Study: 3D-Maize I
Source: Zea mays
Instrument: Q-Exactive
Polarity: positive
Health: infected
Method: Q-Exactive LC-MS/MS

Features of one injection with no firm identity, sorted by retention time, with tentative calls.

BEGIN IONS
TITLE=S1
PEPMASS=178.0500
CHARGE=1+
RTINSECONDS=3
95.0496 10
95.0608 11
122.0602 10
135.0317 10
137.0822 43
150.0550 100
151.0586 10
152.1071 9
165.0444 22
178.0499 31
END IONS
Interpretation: Best ion formula, uncertain: C9H8NO3+. Estimated probability 0.89.
Peak assignments: 95.0496 C6H7O+ (loss of C3HNO2); 122.0602 C7H8NO+ (loss of C2O2); 150.0550 C8H8NO2+ (loss of CO); 178.0499 C9H8NO3+ (precursor)
Ranked candidates: 5-Methoxyisatin, COc1ccc2c(c1)C(=O)C(=O)N2 as [M+H]+, p=0.09; 2-Hydroxy-7-methoxy-2H-1,4-benzoxazin-3(4H)-one, COc1ccc2c(c1)OC(O)C(=O)N2 as [M+H-H2O]+, p=0.09; other, p=0.82

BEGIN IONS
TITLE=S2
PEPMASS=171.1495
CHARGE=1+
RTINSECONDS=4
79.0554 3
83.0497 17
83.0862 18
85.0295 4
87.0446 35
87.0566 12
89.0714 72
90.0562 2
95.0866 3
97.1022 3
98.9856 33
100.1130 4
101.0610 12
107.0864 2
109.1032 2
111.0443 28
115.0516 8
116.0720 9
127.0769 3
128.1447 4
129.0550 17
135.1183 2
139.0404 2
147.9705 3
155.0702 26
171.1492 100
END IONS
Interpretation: Best ion formula, uncertain: C9H19N2O+.

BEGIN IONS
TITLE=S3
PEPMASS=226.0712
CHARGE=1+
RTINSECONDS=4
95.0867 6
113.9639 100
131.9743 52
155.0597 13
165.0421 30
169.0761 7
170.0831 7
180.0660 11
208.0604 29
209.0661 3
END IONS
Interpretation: C10H12NO5+; most likely C10H11NO5 as [M+H]+. No structure assigned. Some main peaks are unassigned, so the spectrum may be mixed.

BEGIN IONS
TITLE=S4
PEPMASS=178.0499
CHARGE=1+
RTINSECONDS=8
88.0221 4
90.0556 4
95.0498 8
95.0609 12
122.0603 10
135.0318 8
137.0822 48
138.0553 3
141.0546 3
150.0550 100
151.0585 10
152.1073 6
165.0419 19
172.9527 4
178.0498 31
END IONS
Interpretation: Best ion formula, uncertain: C9H8NO3+. Estimated probability 0.89.
Peak assignments: 95.0498 C6H7O+ (loss of C3HNO2); 122.0603 C7H8NO+ (loss of C2O2); 150.0550 C8H8NO2+ (loss of CO); 165.0419 C8H7NO3+•; 178.0498 C9H8NO3+ (precursor)
Ranked candidates: 5-Methoxyisatin, COc1ccc2c(c1)C(=O)C(=O)N2 as [M+H]+, p=0.09; 2-Hydroxy-7-methoxy-2H-1,4-benzoxazin-3(4H)-one, COc1ccc2c(c1)OC(O)C(=O)N2 as [M+H-H2O]+, p=0.09; other, p=0.82

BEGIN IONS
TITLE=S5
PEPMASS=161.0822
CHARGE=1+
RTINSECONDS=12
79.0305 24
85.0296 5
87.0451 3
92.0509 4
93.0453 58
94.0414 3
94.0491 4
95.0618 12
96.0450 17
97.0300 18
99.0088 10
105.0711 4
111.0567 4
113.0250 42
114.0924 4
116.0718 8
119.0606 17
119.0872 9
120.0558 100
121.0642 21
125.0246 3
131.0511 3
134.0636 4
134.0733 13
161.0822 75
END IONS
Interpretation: The ion is C8H9N4+. This scan alone may not settle the call. Estimated probability 0.95.
Peak assignments: 93.0453 C5H5N2+ (loss of C3H4N2); 119.0606 C7H7N2+ (loss of CH2N2); 120.0558 C6H6N3+ (loss of C2H3N); 121.0642 C6H7N3+•; 161.0822 C8H9N4+ (precursor)

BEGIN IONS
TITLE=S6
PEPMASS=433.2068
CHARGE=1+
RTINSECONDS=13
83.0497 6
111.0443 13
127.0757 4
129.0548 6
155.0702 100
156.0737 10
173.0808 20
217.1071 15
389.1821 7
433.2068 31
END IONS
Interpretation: [M+H]+ of C20H32O10; best candidate, uncertain: 1,4,7,14,17,20-hexaoxacyclohexacosane-8,13,21,26-tetrone, O=C1CCCCC(=O)OCCOCCOC(=O)CCCCC(=O)OCCOCCO1. Estimated probability 0.67.
Peak assignments: 83.0497 C5H7O+; 111.0443 C6H7O2+; 129.0548 C6H9O3+; 155.0702 C8H11O3+; 173.0808 C8H13O4+; 217.1071 C10H17O5+; 389.1821 C18H29O9+ (loss of C2H4O); 433.2068 C20H33O10+ (precursor)
Ranked candidates for C20H32O10 [M+H]+: 1,4,7,14,17,20-hexaoxacyclohexacosane-8,13,21,26-tetrone, O=C1CCCCC(=O)OCCOCCOC(=O)CCCCC(=O)OCCOCCO1, p=0.67; other, p=0.33

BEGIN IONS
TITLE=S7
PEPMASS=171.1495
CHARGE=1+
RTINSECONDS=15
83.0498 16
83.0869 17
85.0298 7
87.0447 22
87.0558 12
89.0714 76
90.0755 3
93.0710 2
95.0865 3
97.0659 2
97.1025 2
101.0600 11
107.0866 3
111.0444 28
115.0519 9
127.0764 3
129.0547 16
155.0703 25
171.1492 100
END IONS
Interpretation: Best ion formula, uncertain: C9H19N2O+.

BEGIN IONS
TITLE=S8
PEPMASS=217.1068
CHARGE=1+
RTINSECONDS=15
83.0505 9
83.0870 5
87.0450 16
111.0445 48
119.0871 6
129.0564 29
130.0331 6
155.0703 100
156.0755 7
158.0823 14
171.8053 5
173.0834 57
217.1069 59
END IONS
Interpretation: Best ion formula, uncertain: C9H14N4NaO+. This scan alone may not settle the call.

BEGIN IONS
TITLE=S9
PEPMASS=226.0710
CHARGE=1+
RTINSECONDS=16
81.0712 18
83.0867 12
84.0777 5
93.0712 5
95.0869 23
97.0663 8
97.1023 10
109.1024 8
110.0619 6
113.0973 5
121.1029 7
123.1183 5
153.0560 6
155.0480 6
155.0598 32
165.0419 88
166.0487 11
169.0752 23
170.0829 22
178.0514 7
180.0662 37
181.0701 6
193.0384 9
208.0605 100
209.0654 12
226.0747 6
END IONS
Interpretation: C10H12NO5+; most likely C10H11NO5 as [M+H]+. No structure assigned. This scan alone may not settle the call. Estimated probability 0.81.
Peak assignments: 165.0419 C8H7NO3+•; 180.0662 C9H10NO3+ (loss of CH2O2); 208.0605 C10H10NO4+ (loss of H2O)
Ranked candidates for C10H11NO5 [M+H]+: HM2BOA, COc1ccc2c(c1OC)OC(O)C(=O)N2, p=0.26; COc1cc2c(cc1OC)OC(O)C(=O)N2 (in silico), p=0.04; other, p=0.70

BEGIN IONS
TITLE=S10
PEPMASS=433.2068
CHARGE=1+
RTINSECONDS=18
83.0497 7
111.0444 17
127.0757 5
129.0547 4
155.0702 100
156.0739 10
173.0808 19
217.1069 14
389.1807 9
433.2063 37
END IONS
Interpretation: [M+H]+ of C20H32O10; best candidate, uncertain: 1,4,7,14,17,20-hexaoxacyclohexacosane-8,13,21,26-tetrone, O=C1CCCCC(=O)OCCOCCOC(=O)CCCCC(=O)OCCOCCO1. Class: Carboxylic acids and derivatives. Estimated probability 0.67.
Peak assignments: 83.0497 C5H7O+; 111.0444 C6H7O2+; 127.0757 C7H11O2+; 155.0702 C8H11O3+; 173.0808 C8H13O4+; 217.1069 C10H17O5+; 389.1807 C18H29O9+ (loss of C2H4O); 433.2063 C20H33O10+ (precursor)
Ranked candidates for C20H32O10 [M+H]+: 1,4,7,14,17,20-hexaoxacyclohexacosane-8,13,21,26-tetrone, O=C1CCCCC(=O)OCCOCCOC(=O)CCCCC(=O)OCCOCCO1, p=0.67; other, p=0.33

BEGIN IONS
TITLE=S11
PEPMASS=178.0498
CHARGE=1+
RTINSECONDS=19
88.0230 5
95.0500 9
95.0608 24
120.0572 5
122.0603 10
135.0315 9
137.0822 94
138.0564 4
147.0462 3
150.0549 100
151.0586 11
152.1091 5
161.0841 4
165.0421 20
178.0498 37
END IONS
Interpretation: Best ion formula, uncertain: C9H8NO3+.

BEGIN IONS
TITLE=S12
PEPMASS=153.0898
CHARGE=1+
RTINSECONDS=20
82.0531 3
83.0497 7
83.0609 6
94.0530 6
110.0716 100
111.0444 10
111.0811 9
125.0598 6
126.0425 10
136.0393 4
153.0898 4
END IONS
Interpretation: C9H13O2+; most likely C9H12O2 as [M+H]+. No structure assigned.

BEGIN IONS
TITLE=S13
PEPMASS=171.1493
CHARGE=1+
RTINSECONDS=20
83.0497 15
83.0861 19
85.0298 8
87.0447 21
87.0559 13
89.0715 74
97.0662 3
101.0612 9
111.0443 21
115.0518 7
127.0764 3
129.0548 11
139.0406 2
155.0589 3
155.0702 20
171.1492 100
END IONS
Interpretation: Best ion formula, uncertain: C9H19N2O+. Estimated probability 0.69.
Peak assignments: 83.0497 C5H7O+ (loss of C4H12N2); 83.0861 C6H11+ (loss of C3H8N2O); 87.0559 C3H7N2O+ (loss of C6H12); 89.0715 C3H9N2O+ (loss of C6H10); 171.1492 C9H19N2O+ (precursor)
Ranked candidates for C9H18N2O [M+H]+: 2-amino-N-cyclohexylpropanamide, CC(N)C(=O)NC1CCCCC1, p=0.08; 3-Cyclohexyl-1,1-dimethylurea, CN(C)C(=O)NC1CCCCC1, p=0.06; other, p=0.86

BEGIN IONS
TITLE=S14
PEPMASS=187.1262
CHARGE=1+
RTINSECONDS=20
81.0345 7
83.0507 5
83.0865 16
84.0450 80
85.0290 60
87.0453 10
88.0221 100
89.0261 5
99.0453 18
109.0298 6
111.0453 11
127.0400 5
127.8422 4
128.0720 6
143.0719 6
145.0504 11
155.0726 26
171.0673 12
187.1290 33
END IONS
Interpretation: Best ion formula, uncertain: C9H19N2S+. This spectrum alone may not be enough to confirm it. Some main peaks are unassigned, so the spectrum may be mixed.

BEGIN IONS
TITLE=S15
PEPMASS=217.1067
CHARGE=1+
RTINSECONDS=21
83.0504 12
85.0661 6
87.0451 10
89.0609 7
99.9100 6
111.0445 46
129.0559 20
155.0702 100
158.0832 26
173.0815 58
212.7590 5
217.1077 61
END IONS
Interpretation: Best ion formula, uncertain: C9H14N4NaO+. This scan alone may not settle the call.

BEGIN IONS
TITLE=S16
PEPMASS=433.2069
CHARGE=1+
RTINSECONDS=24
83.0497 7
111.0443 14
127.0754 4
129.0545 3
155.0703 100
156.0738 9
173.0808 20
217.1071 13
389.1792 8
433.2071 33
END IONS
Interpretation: [M+H]+ of C20H32O10; best candidate, uncertain: 1,4,7,14,17,20-hexaoxacyclohexacosane-8,13,21,26-tetrone, O=C1CCCCC(=O)OCCOCCOC(=O)CCCCC(=O)OCCOCCO1. Class: Carboxylic acids and derivatives. Estimated probability 0.67.
Peak assignments: 83.0497 C5H7O+; 111.0443 C6H7O2+; 155.0703 C8H11O3+; 173.0808 C8H13O4+; 217.1071 C10H17O5+; 433.2071 C20H33O10+ (precursor)
Ranked candidates for C20H32O10 [M+H]+: 1,4,7,14,17,20-hexaoxacyclohexacosane-8,13,21,26-tetrone, O=C1CCCCC(=O)OCCOCCOC(=O)CCCCC(=O)OCCOCCO1, p=0.67; other, p=0.33
